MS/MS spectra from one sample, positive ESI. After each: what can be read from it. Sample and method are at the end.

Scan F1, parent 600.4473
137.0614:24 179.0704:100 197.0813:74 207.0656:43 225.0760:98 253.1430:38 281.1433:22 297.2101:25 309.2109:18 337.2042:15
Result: No confident formula. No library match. Eluted at 367 s.

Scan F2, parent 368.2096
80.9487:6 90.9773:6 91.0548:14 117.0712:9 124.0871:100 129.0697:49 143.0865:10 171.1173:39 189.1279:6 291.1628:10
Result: Best ion formula, uncertain: C19H30NO6+. Another ion of the same compound would help confirm this. Estimated probability 0.57. Eluted at 298 s.
Assigned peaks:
- 189.1279 C13H17O+
- 171.1173 C13H15+
- 143.0865 C11H11+
- 129.0697 C10H9+
- 91.0548 C7H7+

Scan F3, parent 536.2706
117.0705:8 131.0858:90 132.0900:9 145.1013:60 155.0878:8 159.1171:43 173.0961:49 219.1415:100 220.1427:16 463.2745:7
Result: Ion C24H42NO12+, likely [M+NH4]+ of C24H38O12; structure open. A better scan would help confirm this. Estimated probability 0.70. Eluted at 273 s.
Assigned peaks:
- 173.0961 C12H13O+
- 159.1171 C12H15+
- 145.1013 C11H13+
- 131.0858 C10H11+
- 117.0705 C9H9+

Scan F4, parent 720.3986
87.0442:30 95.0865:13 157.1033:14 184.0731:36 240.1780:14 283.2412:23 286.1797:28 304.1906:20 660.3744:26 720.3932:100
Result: Mass differences fit C2H4O2 to 660.3744. No confident formula. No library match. Eluted at 331 s.

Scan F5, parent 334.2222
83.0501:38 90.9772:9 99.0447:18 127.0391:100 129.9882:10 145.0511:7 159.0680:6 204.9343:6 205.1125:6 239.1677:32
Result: Best ion formula, uncertain: C16H32NO6+. The call may need more than this one scan. Estimated probability 0.73. Eluted at 294 s.
Assigned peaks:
- 127.0391 C6H7O3+
- 99.0447 C5H7O2+
- 83.0501 C5H7O+

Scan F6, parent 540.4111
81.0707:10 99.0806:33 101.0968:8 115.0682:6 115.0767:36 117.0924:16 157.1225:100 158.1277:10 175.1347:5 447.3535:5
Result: No confident formula. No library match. Eluted at 302 s.

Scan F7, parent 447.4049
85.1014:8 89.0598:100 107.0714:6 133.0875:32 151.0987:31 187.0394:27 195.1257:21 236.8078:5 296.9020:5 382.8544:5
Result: Composition C26H55O5+; not identified further. Another ion of the same compound would help confirm this. Eluted at 377 s.

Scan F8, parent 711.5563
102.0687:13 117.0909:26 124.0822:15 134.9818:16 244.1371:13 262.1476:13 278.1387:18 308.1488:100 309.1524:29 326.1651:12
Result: No confident formula. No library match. Eluted at 369 s.

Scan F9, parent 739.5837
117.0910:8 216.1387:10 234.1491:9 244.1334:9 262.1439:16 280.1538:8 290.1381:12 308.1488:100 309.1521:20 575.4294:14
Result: Ranked ion formulas (unconfirmed): C42H79N2O8+, score 0.32. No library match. Eluted at 405 s.

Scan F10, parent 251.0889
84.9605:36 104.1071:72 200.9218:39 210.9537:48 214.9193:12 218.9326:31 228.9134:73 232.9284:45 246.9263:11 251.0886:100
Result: No confident formula. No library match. Eluted at 98 s.

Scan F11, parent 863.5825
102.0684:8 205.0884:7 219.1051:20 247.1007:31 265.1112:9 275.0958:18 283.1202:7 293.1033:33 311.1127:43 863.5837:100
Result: No confident formula. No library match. Eluted at 418 s.

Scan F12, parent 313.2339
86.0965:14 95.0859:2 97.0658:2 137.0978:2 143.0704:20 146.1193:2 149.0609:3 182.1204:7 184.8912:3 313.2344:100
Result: No confident formula. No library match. Eluted at 313 s.

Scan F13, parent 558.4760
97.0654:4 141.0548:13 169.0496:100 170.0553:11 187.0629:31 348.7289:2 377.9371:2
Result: Ion C32H64NO6+, likely [M+NH4]+ of C32H60O6; structure open. Estimated probability 0.84. Eluted at 410 s.
Assigned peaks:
- 169.0496 C8H9O4+
- 141.0548 C7H9O3+

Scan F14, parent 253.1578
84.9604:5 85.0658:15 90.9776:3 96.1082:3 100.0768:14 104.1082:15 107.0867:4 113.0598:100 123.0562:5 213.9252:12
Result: Ranked ion formulas (unconfirmed): C10H25N2O3S+, score 0.37. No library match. Eluted at 149 s.

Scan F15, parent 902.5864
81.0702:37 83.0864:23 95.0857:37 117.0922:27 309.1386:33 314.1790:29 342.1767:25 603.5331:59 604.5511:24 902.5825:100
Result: Best ion formula, uncertain: C56H77N4O6+. The selected precursor is its M+1 isotope peak. Estimated probability 0.67. Eluted at 381 s.

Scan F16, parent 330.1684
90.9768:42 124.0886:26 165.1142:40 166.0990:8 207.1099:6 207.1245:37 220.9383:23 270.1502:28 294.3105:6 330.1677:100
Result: No confident formula. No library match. Eluted at 258 s.

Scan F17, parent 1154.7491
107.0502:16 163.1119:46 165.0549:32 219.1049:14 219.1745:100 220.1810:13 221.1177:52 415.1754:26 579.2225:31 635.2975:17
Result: No confident formula. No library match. Eluted at 374 s.

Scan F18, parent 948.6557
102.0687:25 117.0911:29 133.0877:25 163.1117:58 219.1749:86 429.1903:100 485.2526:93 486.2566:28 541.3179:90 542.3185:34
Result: No confident formula. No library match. Eluted at 375 s.

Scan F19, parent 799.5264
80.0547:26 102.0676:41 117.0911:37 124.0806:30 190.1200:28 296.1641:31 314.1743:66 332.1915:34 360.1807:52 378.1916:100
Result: No confident formula. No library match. Eluted at 348 s.

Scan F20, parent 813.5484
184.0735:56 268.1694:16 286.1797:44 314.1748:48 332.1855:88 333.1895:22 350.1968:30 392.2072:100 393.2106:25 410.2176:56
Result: No confident formula. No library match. Eluted at 351 s.

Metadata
Sample origin: Zea mays
Acquired on: Q-Exactive
Preparation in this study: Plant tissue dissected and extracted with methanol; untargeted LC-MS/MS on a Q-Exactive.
Study design: Corn tissue was incubated with Bacillus subtilis and compared with untreated control corn. Plant tissues were dissected and extracted with methanol for untargeted LC-MS/MS profiling, with samples arranged in multi-well plates.
Run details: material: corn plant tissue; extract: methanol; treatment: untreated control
Study: Corn-Bacillus Interaction V
Accession: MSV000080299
